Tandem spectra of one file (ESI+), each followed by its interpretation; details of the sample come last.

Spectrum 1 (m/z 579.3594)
126.0907 4 C7H12NO+
151.0386 5 C8H7O3+
168.1045 4
255.1499 27 C16H19N2O+
256.1566 5
259.1843 5
271.0958 4
315.1718 7
329.1856 63
330.1891 11
422.1709 5 C23H24N3O5+
422.2452 100
423.2483 30
454.2737 6
455.2812 32 C28H39O5+
456.2804 6 C26H38N3O4+
547.3265 22 C32H43N4O4+
548.3319 8
577.3478 5
Interpretation: Likely formula C33H46N4O5 ([M+H]+, ion C33H47N4O5+). Confidence 0.71. Eluted at 4.0 min.

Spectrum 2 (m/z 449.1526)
86.0609 13 C4H8NO+
107.0489 7 C7H7O+
135.1184 5 C10H15+
145.1033 6
159.1165 6 C12H15+
177.0572 4
189.1282 4 C13H17O+
197.1311 7 C15H17+
200.1550 4
225.1618 5
251.1819 6 C19H23+
258.0330 25 C14H9ClNO2+
260.0327 6 C10H11ClNO5+
286.0270 100 C15H9ClNO3+
287.0284 16
288.0230 36
318.0563 21
320.0563 6
346.0837 5 C18H17ClNO4+
364.0982 10
397.3181 5
415.3179 6
Interpretation: Likely formula C22H25ClN2O6 ([M+H]+, ion C22H26ClN2O6+). This scan alone may not settle the call. Confidence 0.74. Eluted at 4.4 min.
Candidates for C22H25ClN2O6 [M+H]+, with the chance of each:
- CCOC(=O)c1c(COCCNC(C)=O)nc(C)c(C(=O)OC)c1-c1ccccc1Cl (in silico): 0.16
- not listed: 0.84

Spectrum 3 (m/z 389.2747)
105.0713 16 C8H9+
119.0869 17 C9H11+
133.1024 17 C10H13+
145.1024 49 C11H13+
147.1179 97 C11H15+
157.1020 16 C12H13+
159.1184 25 C12H15+
161.1332 24 C12H17+
185.1325 19 C14H17+
197.1333 20 C15H17+
199.1497 45 C15H19+
201.1643 17 C15H21+
211.1489 27 C16H19+
213.1645 46 C16H21+
215.1799 27 C16H23+
307.2414 33 C23H31+
309.2571 16 C23H33+
325.2527 100 C23H33O+
326.2566 24
335.2366 21 C24H31O+
353.2482 33 C24H33O2+
371.2566 15 C24H35O3+
Interpretation: Tentatively 3,12-Diketocholanic acid, CC(CCC(=O)O)C1CCC2C3CCC4CC(=O)CCC4(C)C3CC(=O)C12C or a related isomer (C24H36O4, [M+H]+). Confidence 0.52. Eluted at 5.6 min.
Candidates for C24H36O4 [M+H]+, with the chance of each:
- 3,12-Diketocholanic acid, CC(CCC(=O)O)C1CCC2C3CCC4CC(=O)CCC4(C)C3CC(=O)C12C: 0.41
- 7,12-Dioxo-5beta-cholan-24-oic acid, CC(CCC(=O)O)C1CCC2C3C(=O)CC4CCCCC4(C)C3CC(=O)C12C: 0.03
- not listed: 0.56

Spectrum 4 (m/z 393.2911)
209.1293 11 C11H17N2O2+
292.2000 11 C16H26N3O2+
293.1841 7 C16H25N2O3+
302.1872 20
376.2588 100 C21H34N3O3+
377.2621 15
Interpretation: Tentatively CC(C)(C)C(=O)Nc1cc(NC(=O)C(C)(C)C)cc(NC(=O)C(C)(C)C)c1 or a related isomer (C21H33N3O3, [M+NH4]+). Class: Benzene and substituted derivatives. Confidence 0.52. Eluted at 5.3 min.
Candidates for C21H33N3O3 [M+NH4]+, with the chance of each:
- CC(C)(C)C(=O)Nc1cc(NC(=O)C(C)(C)C)cc(NC(=O)C(C)(C)C)c1: 0.39
- N-[3,5-bis(2-methylbutanoylamino)phenyl]-2-methylbutanamide, CCC(C)C(=O)Nc1cc(NC(=O)C(C)CC)cc(NC(=O)C(C)CC)c1: 0.05
- not listed: 0.56

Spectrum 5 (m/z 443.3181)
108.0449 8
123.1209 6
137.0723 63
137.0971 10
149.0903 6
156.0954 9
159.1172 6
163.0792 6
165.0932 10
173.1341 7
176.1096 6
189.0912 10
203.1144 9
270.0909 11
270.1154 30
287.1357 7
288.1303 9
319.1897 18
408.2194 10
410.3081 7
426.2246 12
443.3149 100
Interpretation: Best ion formula, uncertain: C26H44NaO4+. This ion alone may not settle the call. Eluted at 4.6 min.

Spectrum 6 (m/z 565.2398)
121.0654 14 C8H9O+
123.0468 7
147.0493 11
171.0434 7 C11H7O2+
180.1018 11 C10H14NO2+
201.1209 10 C9H17N2O3+
223.0741 6 C15H11O2+
237.0985 7
239.1072 6 C16H15O2+
247.0763 28 C17H11O2+
248.0816 14
263.0721 31 C17H11O3+
264.0765 6
265.0866 100 C17H13O3+
266.0906 28
291.0643 52
292.0668 18
354.1317 7 C20H20NO5+
370.1823 6 C25H24NO2+
402.1693 10 C25H24NO4+
527.2177 6 C31H31N2O6+
563.3383 7
Interpretation: Best ion formula, uncertain: C34H33N2O6+. This scan alone may not settle the call. Confidence 0.71. Eluted at 4.0 min.
Candidates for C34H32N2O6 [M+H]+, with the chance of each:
- O=C(C=Cc1ccc2c(c1)C(C(=O)NCCc1ccc(O)cc1)C(c1ccc(O)cc1)O2)NCCc1ccc(O)cc1: 0.42
- not listed: 0.58

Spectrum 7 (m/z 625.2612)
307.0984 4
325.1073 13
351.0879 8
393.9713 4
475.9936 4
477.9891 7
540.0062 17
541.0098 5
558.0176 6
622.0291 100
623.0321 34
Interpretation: Best ion formula, uncertain: C36H37N2O8+. Some main peaks are unassigned, so the spectrum may be mixed. Eluted at 4.1 min.

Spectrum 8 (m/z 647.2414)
120.0831 6
121.0664 6 C8H9O+
126.0911 8 C7H12NO+
180.0987 6 C8H15NNaO2+
196.0967 11 C10H14NO3+
199.1841 6
243.1404 5 C16H19O2+
291.1889 7
311.1391 6
323.1346 6 C17H20N2NaO3+
403.1843 7
416.1156 5
438.2200 6
488.2406 6 C30H34NO5+
515.6185 5
574.2068 5
613.2657 5
613.3007 17
616.2723 7
622.0256 7
647.2368 100 precursor
Interpretation: Best ion formula, uncertain: C36H36N2NaO8+. This ion alone may not settle the call. Confidence 0.69. Eluted at 3.8 min.

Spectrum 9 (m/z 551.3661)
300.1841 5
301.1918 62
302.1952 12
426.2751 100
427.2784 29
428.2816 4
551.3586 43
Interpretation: Best ion formula, uncertain: C32H47N4O4+. Confidence 0.50. Eluted at 3.8 min.

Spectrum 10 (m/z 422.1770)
161.1335 4 C12H17+
206.0824 5 C11H12NO3+
207.0893 6
263.0830 100
264.0853 20
281.0924 34 C16H13N2O3+
282.0958 7
291.0770 6
309.0868 24 C17H13N2O4+
310.0944 4
422.1729 5 precursor
Interpretation: Likely formula C23H23N3O5 ([M+H]+, ion C23H24N3O5+). Confidence 0.88. Eluted at 5.0 min.
Candidates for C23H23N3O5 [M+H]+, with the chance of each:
- CC(C)CC(NC(=O)c1cc2c([nH]c3ccccc32)c(-c2ccc(CO)o2)n1)C(=O)O (in silico): 0.11
- CCC(C)C(NC(=O)c1cc2c([nH]c3ccccc32)c(-c2ccc(CO)o2)n1)C(=O)O (in silico): 0.08
- not listed: 0.81

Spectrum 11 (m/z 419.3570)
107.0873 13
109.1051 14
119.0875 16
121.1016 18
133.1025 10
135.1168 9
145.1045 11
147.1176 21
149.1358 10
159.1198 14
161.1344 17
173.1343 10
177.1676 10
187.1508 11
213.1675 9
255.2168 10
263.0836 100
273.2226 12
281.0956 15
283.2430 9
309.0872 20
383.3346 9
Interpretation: Best ion formula, uncertain: C27H47O3+. Some main peaks are unassigned, so the spectrum may be mixed. Eluted at 5.0 min.

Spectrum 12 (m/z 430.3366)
121.0641 25 C8H9O+
147.1157 10 C11H15+
161.0999 15
161.1344 36
162.1363 7
163.1121 13 C11H15O+
165.0954 14
173.1321 7 C13H17+
178.1281 10
255.2095 35 C19H27+
256.2146 11
273.2241 93 C19H29O+
274.2256 30
293.0908 9
383.2952 41 C26H39O2+
384.2976 9
401.2964 11
402.3141 8
412.3182 8 C27H42NO2+
413.3153 8
414.3333 12
430.3318 100 precursor
Interpretation: Likely formula C27H43NO3 ([M+H]+, ion C27H44NO3+). Confidence 0.71. Eluted at 3.8 min.

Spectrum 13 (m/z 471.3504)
135.1173 7 C10H15+
145.1045 8
147.1183 10 C11H15+
149.0990 8
161.1340 29 C12H17+
163.1123 14 C11H15O+
175.1486 13 C13H19+
177.1642 13 C13H21+
187.1528 8
189.1643 11 C14H21+
191.1806 8 C14H23+
199.1516 11
201.1665 16
203.1786 11 C15H23+
205.1580 20 C14H21O+
255.2131 21 C19H27+
273.2222 100 C19H29O+
385.3106 23 C26H41O2+
396.3285 11
407.3324 9 C29H43O+
414.3373 70
456.3478 9
Interpretation: Likely formula C30H46O4 ([M+H]+, ion C30H47O4+). Confidence 0.82. Eluted at 4.5 min.
Candidates, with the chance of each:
- Gypsogenin, CC1(C)CCC2(C(=O)O)CCC3(C)C(=CCC4C5(C)CCC(O)C(C)(C=O)C5CCC43C)C2C1 as [M+H]+: 0.12
- Lantic acid, CC1CCC2(C(=O)O)CCC3(C)C(=CCC4C56CCC(O)(OC5)C(C)(C)C6CCC43C)C2C1C as [M+H]+: 0.11
- euscaphic acid, CC1CCC2(C(=O)O)CCC3(C)C(=CCC4C5(C)CC(O)C(O)C(C)(C)C5CCC43C)C2C1(C)O as [M+H-H2O]+: 0.08
- Lantanolic acid, CC1(C)CCC2(C(=O)O)CCC3(C)C(=CCC4C56CCC(O)(OC5)C(C)(C)C6CCC43C)C2C1 as [M+H]+: 0.05
- not listed: 0.64

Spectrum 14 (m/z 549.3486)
180.1037 8 C10H14NO2+
187.1263 6
241.1745 7
245.1624 5
257.1648 31 C16H21N2O+
258.1669 10
259.1814 4 C16H23N2O+
285.1608 11
286.1628 5
299.1754 53 C18H23N2O2+
300.1838 71
301.1850 21
364.2383 7 C23H30N3O+
406.2521 5
423.2562 9
424.2573 100 C25H34N3O3+
425.2640 33 C27H37O4+
426.2554 8
547.3228 5
547.3587 7
549.3472 76 precursor
Interpretation: Best ion formula, uncertain: C32H45N4O4+. Confidence 0.62. Eluted at 4.6 min.

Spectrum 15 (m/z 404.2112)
91.0545 7 C7H7+
93.0710 29 C7H9+
103.0568 16
105.0708 100 C8H9+
106.0741 8
111.0441 7 C6H7O2+
121.0663 93 C8H9O+
121.1001 10 C9H13+
133.1046 8
135.1197 11
147.1219 18
187.1504 8
213.1659 5 C16H21+
215.1823 6
243.2130 6
257.2105 5
273.1628 5
273.2225 6
339.2194 6
351.3033 7
401.3593 7
402.3648 12
Interpretation: Best ion formula, uncertain: C23H26N5O2+. Confidence 0.54. Eluted at 4.9 min.
Candidates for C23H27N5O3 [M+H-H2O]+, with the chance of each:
- Prazobind, COc1cc2nc(N3CCN(C(=O)C4=CC5C=CC4CC5)CC3)nc(N)c2cc1OC: 0.30
- not listed: 0.70

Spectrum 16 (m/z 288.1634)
105.0721 4
117.0698 4 C9H9+
131.0469 5
135.0449 100 C8H7O2+
136.0467 4
138.0923 12 C8H12NO+
163.9768 4
191.1122 4
214.0197 4
288.1599 24 precursor
Interpretation: [M+H]+ of C17H21NO3; best candidate, uncertain: Piperanine, O=C(C=CCCc1ccc2c(c1)OCO2)N1CCCCC1. Confidence 0.68. Eluted at 5.1 min.
Candidates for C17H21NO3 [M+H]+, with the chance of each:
- Piperanine, O=C(C=CCCc1ccc2c(c1)OCO2)N1CCCCC1: 0.68
- not listed: 0.32

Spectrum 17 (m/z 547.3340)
255.1501 37 C16H19N2O+
256.1536 7
422.2437 100
423.2468 29
424.2483 5
547.3270 17 precursor
Interpretation: Likely formula C32H42N4O4 ([M+H]+, ion C32H43N4O4+). Confidence 0.80. Eluted at 4.6 min.

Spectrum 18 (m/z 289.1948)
122.1001 14
160.0977 8
198.0778 9
198.1236 9
199.0890 39
199.1242 10 C13H15N2+
200.0858 9
212.1093 9 C14H14NO+
213.1038 60
214.1116 22
227.1153 27 C14H15N2O+
228.1269 100
229.1327 37
230.1427 14
231.1490 16 C14H19N2O+
241.1363 13
243.1497 92 C15H19N2O+
244.1514 23
257.1685 35
258.1738 94
259.1465 44 C15H19N2O2+
289.1932 14 precursor
Interpretation: Likely formula C17H24N2O2 ([M+H]+, ion C17H25N2O2+). Confidence 0.73. Eluted at 4.5 min.

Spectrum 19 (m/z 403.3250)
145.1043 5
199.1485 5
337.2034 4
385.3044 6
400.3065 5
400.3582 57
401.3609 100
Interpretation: Ion formula C26H43O3+; adduct and structure open. This scan alone may not settle the call. Some main peaks are unassigned, so the spectrum may be mixed. Eluted at 4.6 min.

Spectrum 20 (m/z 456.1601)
121.1055 5
147.1152 7
173.1324 4
206.0867 7
235.0901 4
263.0821 100 C16H11N2O2+
264.0886 16 C13H14NO5+
281.0927 31
282.0961 10
291.0807 7
309.0899 21
310.0941 5
399.3158 4
400.3326 7
456.1577 7 precursor
Interpretation: Likely formula C26H21N3O5 ([M+H]+, ion C26H22N3O5+). Confidence 0.88. Eluted at 4.9 min.
Candidates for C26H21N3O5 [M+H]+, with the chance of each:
- O=C(NC(Cc1ccccc1)C(=O)O)c1cc2c([nH]c3ccccc32)c(-c2ccc(CO)o2)n1 (in silico): 0.21
- not listed: 0.79

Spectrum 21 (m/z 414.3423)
114.0923 3 C6H12NO+
119.0863 2 C9H11+
123.0823 2 C8H11O+
124.1143 2
126.1285 3 C8H16N+
133.1018 1 C10H13+
147.1178 2 C11H15+
149.1320 3 C11H17+
159.1177 1 C12H15+
161.1346 23
162.1370 3
173.1362 1
213.1653 2 C16H21+
253.1978 3 C19H25+
255.2133 7 C19H27+
271.2070 24 C19H27O+
272.2083 4
273.2165 5
396.3252 19 C27H42NO+
397.3265 7
398.3414 5
414.3367 100 precursor
Interpretation: [M+H]+ of C27H43NO2; best candidate, uncertain: Solasodine, CC1CCC2(NC1)OC1CC3C4CC=C5CC(O)CCC5(C)C4CCC3(C)C1C2C. Confidence 0.59. Eluted at 4.7 min.
Candidates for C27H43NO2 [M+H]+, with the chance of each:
- Solasodine, CC1CCC2(NC1)OC1CC3C4CC=C5CC(O)CCC5(C)C4CCC3(C)C1C2C: 0.59
- CC1CCC2(NC1)OC1CC3C4CCC5CCC=C(O)C5(C)C4CCC3(C)C1C2C: 0.06
- not listed: 0.35

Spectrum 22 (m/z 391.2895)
107.0867 14 C8H11+
119.0861 10 C9H11+
121.1025 12 C9H13+
133.1016 13 C10H13+
145.1029 19 C11H13+
147.1184 20 C11H15+
159.1174 17 C12H15+
161.1329 19 C12H17+
173.1342 10 C13H17+
187.1501 13 C14H19+
199.1491 15 C15H19+
201.1651 21 C15H21+
213.1649 19 C16H21+
215.1809 100 C16H23+
216.1845 14
229.1599 9 C16H21O+
261.1877 9 C17H25O2+
309.2581 25 C23H33+
327.2678 47 C23H35O+
328.2750 9
337.2524 17 C24H33O+
355.2618 30 C24H35O2+
Interpretation: Likely formula C24H38O4 ([M+H]+, ion C24H39O4+). Confidence 0.84. Eluted at 5.0 min.
Candidates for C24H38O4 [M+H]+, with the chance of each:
- 3alpha,12beta-Dihydroxy-5beta-chol-9(11)-en-24-oic Acid, CC(CCC(=O)O)C1CCC2C3CCC4CC(O)CCC4(C)C3=CC(O)C12C: 0.30
- 7beta-Hydroxy-12-oxo-5beta-cholan-24-oic Acid, CC(CCC(=O)O)C1CCC2C3C(O)CC4CCCCC4(C)C3CC(=O)C12C: 0.08
- 3a,7k-chenodeoxy-cholic-acid, CC(CCC(=O)O)C1CCC2C3C(=O)CC4CC(O)CCC4(C)C3CCC12C: 0.05
- CC(CC(O)C(=O)O)C1CCC2C3CCC4CCCCC4(C)C3CC(=O)C12C: 0.04
- not listed: 0.53

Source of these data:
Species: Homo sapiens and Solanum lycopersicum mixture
Mass spectrometer: maXis
Study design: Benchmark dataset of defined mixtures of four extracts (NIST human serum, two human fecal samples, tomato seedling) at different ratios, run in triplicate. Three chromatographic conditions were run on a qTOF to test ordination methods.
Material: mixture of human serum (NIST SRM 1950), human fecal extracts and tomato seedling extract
Serum percent: 0
Extract: 70/30 methanol/water, SPE Oasis HLB
Data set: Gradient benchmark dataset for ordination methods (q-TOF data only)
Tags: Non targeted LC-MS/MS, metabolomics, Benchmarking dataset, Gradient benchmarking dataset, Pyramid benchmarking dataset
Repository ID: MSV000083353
